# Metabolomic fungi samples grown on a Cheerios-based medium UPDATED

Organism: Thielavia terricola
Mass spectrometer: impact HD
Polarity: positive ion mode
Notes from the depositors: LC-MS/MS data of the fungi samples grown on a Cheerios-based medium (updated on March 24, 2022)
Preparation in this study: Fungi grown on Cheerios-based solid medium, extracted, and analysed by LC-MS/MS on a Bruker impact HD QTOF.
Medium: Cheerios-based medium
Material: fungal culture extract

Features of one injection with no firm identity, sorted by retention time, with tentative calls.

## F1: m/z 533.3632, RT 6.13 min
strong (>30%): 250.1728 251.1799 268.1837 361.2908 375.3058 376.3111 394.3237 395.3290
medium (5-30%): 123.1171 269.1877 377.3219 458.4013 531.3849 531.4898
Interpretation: Fragments with one fitting formula: 123.1171 C9H15+.

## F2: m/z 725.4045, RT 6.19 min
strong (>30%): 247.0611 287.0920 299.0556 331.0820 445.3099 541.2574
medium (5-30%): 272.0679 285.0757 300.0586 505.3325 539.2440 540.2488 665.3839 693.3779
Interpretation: Mass differences fit CH4O to 693.3779, C2H4O2 to 665.3839.

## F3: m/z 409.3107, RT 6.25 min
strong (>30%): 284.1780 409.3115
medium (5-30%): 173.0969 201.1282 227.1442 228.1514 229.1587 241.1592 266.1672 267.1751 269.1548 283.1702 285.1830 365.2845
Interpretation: Best ion formula, uncertain: C28H41O2+. A better scan would help confirm this.
Fragment ions: 409.3115 = precursor; 365.2845 = C26H37O+ (loss of C2H4O); 284.1780 = C19H24O2+•; 283.1702 = C19H23O2+; 269.1548 = C18H21O2+; 267.1751 = C19H23O+; 266.1672 = C19H22O+•; 241.1592 = C17H21O+; 229.1587 = C16H21O+; 228.1514 = C16H20O+•; 227.1442 = C16H19O+; 201.1282 = C14H17O+; 173.0969 = C12H13O+

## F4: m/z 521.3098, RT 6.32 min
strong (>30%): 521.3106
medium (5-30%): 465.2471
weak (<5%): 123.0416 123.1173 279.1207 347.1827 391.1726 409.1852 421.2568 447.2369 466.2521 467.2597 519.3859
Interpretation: C27H46NaO8+; most likely C27H46O8 as [M+Na]+. No structure assigned.
Fragment ions: 521.3106 = precursor; 465.2471 = C23H38NaO8+ (loss of C4H8); 447.2369 = C23H36NaO7+ (loss of C4H10O); 421.2568 = C22H38NaO6+; 409.1852 = C19H30NaO8+

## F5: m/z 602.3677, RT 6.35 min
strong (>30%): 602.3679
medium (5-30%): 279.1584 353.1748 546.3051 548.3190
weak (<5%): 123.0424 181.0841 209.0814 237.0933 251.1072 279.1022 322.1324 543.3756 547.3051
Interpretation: Mass differences fit C4H8 to 546.3051.

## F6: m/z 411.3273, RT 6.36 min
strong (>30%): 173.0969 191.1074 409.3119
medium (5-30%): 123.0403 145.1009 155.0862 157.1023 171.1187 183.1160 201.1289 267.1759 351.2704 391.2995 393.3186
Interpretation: Best ion formula, uncertain: C28H43O2+. Class: Steroids and steroid derivatives.
Fragment ions: 351.2704 = C25H35O+ (loss of C3H8O); 267.1759 = C19H23O+; 201.1289 = C14H17O+; 191.1074 = C12H15O2+; 173.0969 = C12H13O+; 157.1023 = C12H13+; 155.0862 = C12H11+; 145.1009 = C11H13+

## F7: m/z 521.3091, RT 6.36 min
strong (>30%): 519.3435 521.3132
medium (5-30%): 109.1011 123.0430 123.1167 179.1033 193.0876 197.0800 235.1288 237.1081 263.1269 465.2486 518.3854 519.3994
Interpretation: Best ion formula, uncertain: C27H46NaO8+. A better scan would help confirm this.

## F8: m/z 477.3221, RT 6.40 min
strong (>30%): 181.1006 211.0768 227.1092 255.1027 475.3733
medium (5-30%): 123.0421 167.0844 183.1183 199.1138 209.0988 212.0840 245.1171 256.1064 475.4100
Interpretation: Best ion formula, uncertain: C28H45O6+. A better scan would help confirm this.

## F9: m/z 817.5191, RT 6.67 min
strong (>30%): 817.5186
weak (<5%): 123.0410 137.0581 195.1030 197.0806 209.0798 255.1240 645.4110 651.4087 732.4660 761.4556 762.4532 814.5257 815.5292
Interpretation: Mass differences fit C4H8 to 761.4556.

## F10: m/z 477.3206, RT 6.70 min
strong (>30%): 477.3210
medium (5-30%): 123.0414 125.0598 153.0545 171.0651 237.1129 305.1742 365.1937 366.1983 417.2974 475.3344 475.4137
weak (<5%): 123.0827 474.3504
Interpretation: C26H46NaO6+; most likely C26H46O6 as [M+Na]+. No structure assigned. A better scan would help confirm this.
Fragment ions: 477.3210 = precursor; 305.1742 = C16H26NaO4+; 237.1129 = C13H17O4+; 171.0651 = C8H11O4+; 153.0545 = C8H9O3+; 125.0598 = C7H9O2+

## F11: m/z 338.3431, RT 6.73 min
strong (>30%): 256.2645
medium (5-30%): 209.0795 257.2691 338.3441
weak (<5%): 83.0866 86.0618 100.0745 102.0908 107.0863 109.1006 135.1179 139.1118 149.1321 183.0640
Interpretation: C22H44NO+; most likely C22H43NO as [M+H]+. No structure assigned. Class: Fatty Acyls.
Candidates for C22H43NO [M+H]+, with the chance of each: N-cyclohexylhexadecanamide, CCCCCCCCCCCCCCCC(=O)NC1CCCCC1, p=0.41; not listed, p=0.59
Fragment ions: 338.3441 = precursor; 256.2645 = C16H34NO+ (loss of C6H10); 109.1006 = C8H13+; 107.0863 = C8H11+; 83.0866 = C6H11+

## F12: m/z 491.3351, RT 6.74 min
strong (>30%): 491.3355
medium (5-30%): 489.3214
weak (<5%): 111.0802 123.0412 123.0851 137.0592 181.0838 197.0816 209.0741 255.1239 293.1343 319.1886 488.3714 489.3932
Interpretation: Unassigned.

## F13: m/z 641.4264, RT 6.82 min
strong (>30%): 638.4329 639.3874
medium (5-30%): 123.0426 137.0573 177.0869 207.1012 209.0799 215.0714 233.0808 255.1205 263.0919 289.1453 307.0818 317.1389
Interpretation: Best ion formula, uncertain: C35H61O10+. Another ion of the same compound would help confirm this.

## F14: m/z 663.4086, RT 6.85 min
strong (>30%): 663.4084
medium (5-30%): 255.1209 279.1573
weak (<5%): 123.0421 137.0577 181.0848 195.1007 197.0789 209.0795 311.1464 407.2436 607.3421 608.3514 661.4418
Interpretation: C35H60NaO10+; most likely C35H60O10 as [M+Na]+. No structure assigned. A better scan would help confirm this.
Fragment ions: 663.4084 = precursor; 407.2436 = C23H35O6+; 279.1573 = C14H24NaO4+; 255.1209 = C11H20NaO5+; 209.0795 = C9H14NaO4+; 197.0789 = C8H14NaO4+; 195.1007 = C9H16NaO3+; 181.0848 = C8H14NaO3+; 137.0577 = C6H10NaO2+

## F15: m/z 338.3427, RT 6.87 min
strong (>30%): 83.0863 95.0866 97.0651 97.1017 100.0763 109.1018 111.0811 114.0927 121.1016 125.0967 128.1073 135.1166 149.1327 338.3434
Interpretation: C22H44NO+; most likely C22H43NO as [M+H]+. No structure assigned. Class: Fatty Acyls.
Fragment ions: 338.3434 = precursor; 149.1327 = C11H17+; 135.1166 = C10H15+; 128.1073 = C7H14NO+; 125.0967 = C8H13O+; 121.1016 = C9H13+; 114.0927 = C6H12NO+; 111.0811 = C7H11O+; 109.1018 = C8H13+; 100.0763 = C5H10NO+; 97.1017 = C7H13+; 97.0651 = C6H9O+; 95.0866 = C7H11+; 83.0863 = C6H11+

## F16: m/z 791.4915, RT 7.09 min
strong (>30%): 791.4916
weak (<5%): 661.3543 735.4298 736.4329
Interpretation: Best ion formula, uncertain: C42H72NaO12+. A better scan would help confirm this.
Fragment ions: 791.4916 = precursor; 735.4298 = C38H64NaO12+ (loss of C4H8)

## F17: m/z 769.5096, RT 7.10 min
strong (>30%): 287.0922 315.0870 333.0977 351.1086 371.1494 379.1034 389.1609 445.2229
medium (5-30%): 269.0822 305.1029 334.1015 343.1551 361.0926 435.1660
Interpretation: Best ion formula, uncertain: C42H73O12+. Another ion of the same compound would help confirm this.
Fragment ions: 389.1609 = C21H25O7+; 379.1034 = C18H19O9+; 371.1494 = C21H23O6+; 361.0926 = C18H17O8+; 351.1086 = C17H19O8+; 343.1551 = C20H23O5+; 333.0977 = C17H17O7+; 315.0870 = C17H15O6+; 305.1029 = C16H17O6+; 287.0922 = C16H15O5+; 269.0822 = C16H13O4+

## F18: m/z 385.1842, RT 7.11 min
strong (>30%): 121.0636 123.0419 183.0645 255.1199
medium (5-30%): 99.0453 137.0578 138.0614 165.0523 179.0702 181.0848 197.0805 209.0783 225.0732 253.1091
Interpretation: Best ion formula, uncertain: C17H30NaO8+.

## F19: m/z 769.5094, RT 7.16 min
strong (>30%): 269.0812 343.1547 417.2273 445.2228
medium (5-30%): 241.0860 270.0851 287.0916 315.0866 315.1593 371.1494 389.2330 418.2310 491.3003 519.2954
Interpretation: Best ion formula, uncertain: C42H73O12+. Another ion of the same compound would help confirm this.
Fragment ions: 389.2330 = C23H33O5+; 371.1494 = C21H23O6+; 343.1547 = C20H23O5+; 315.0866 = C17H15O6+; 287.0916 = C16H15O5+; 269.0812 = C16H13O4+; 241.0860 = C15H13O3+

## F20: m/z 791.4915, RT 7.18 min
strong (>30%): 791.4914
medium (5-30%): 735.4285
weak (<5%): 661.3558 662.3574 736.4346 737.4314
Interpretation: Best ion formula, uncertain: C42H72NaO12+. A better scan would help confirm this.

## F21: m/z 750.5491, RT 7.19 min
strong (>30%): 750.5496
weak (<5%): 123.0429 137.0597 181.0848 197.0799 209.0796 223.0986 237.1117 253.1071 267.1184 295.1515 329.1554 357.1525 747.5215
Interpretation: Best ion formula, uncertain: C41H77NNaO9+. Another ion of the same compound would help confirm this.

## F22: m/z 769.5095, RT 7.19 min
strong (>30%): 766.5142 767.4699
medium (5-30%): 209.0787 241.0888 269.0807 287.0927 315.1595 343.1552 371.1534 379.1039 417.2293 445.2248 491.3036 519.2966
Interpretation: Best ion formula, uncertain: C42H73O12+. Another ion of the same compound would help confirm this. Some main peaks are unassigned, so the spectrum may be mixed.

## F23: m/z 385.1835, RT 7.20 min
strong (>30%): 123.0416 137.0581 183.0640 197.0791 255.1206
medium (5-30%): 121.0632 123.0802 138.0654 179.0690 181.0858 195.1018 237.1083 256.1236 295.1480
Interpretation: Best ion formula, uncertain: C17H30NaO8+.
Fragment ions: 255.1206 = C11H20NaO5+; 197.0791 = C8H14NaO4+; 195.1018 = C11H15O3+; 183.0640 = C7H12NaO4+; 181.0858 = C10H13O3+; 179.0690 = C8H12NaO3+; 137.0581 = C6H10NaO2+; 123.0802 = C8H11O+; 121.0632 = C6H10NaO+

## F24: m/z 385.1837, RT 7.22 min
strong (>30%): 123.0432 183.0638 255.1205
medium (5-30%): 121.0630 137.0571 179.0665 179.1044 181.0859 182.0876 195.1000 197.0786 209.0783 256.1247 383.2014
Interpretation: Best ion formula, uncertain: C17H30NaO8+.
Fragment ions: 255.1205 = C11H20NaO5+; 209.0783 = C9H14NaO4+; 197.0786 = C8H14NaO4+; 195.1000 = C9H16NaO3+; 183.0638 = C7H12NaO4+; 181.0859 = C10H13O3+; 179.1044 = C9H16NaO2+; 137.0571 = C6H10NaO2+; 121.0630 = C6H10NaO+

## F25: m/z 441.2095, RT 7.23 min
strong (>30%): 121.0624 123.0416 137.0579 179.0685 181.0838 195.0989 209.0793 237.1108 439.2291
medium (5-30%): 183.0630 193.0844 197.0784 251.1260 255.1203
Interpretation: C20H34NaO9+; most likely C20H34O9 as [M+Na]+. No structure assigned. A better scan would help confirm this.
Fragment ions: 251.1260 = C12H20NaO4+; 237.1108 = C11H18NaO4+; 209.0793 = C9H14NaO4+; 197.0784 = C8H14NaO4+; 195.0989 = C9H16NaO3+; 193.0844 = C9H14NaO3+; 183.0630 = C7H12NaO4+; 181.0838 = C8H14NaO3+; 179.0685 = C8H12NaO3+; 137.0579 = C6H10NaO2+; 121.0624 = C6H10NaO+

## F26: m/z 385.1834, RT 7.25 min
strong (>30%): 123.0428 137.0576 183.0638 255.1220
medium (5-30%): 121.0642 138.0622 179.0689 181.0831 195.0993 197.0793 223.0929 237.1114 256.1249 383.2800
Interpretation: Best ion formula, uncertain: C17H30NaO8+.
Fragment ions: 255.1220 = C11H20NaO5+; 237.1114 = C11H18NaO4+; 197.0793 = C8H14NaO4+; 195.0993 = C9H16NaO3+; 183.0638 = C7H12NaO4+; 179.0689 = C8H12NaO3+; 137.0576 = C6H10NaO2+

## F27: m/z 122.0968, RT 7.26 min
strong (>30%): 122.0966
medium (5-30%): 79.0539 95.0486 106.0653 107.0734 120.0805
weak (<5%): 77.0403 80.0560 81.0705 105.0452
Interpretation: C8H12N+; most likely C8H11N as [M+H]+. No structure assigned.
Candidates for C8H11N [M+H]+, with the chance of each: 2,4,6-Trimethylpyridine, Cc1cc(C)nc(C)c1, p=0.21; 3,5-Xylidine, Cc1cc(C)cc(N)c1, p=0.04; 2,3-Xylidine, Cc1cccc(N)c1C, p=0.03; 2,4-Dimethylaniline, Cc1ccc(N)c(C)c1, p=0.03; not listed, p=0.69
Fragment ions: 122.0966 = precursor; 107.0734 = C7H9N+•; 106.0653 = C7H8N+ (loss of CH4); 81.0705 = C6H9+ (loss of C2H3N); 79.0539 = C6H7+ (loss of C2H5N)

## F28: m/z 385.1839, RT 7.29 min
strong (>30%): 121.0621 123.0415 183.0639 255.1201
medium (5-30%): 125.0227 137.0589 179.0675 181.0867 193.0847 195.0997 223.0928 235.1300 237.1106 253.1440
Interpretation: Best ion formula, uncertain: C17H30NaO8+.
Fragment ions: 253.1440 = C14H21O4+; 237.1106 = C11H18NaO4+; 195.0997 = C9H16NaO3+; 193.0847 = C9H14NaO3+; 183.0639 = C7H12NaO4+; 181.0867 = C10H13O3+; 121.0621 = C6H10NaO+

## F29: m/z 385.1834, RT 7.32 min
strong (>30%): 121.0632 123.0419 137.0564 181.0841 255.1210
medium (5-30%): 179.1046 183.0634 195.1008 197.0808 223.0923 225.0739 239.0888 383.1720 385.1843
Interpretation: Best ion formula, uncertain: C17H30NaO8+.
Fragment ions: 385.1843 = precursor; 255.1210 = C11H20NaO5+; 225.0739 = C9H14NaO5+; 197.0808 = C10H13O4+; 195.1008 = C9H16NaO3+; 183.0634 = C7H12NaO4+; 181.0841 = C8H14NaO3+; 179.1046 = C9H16NaO2+; 121.0632 = C6H10NaO+
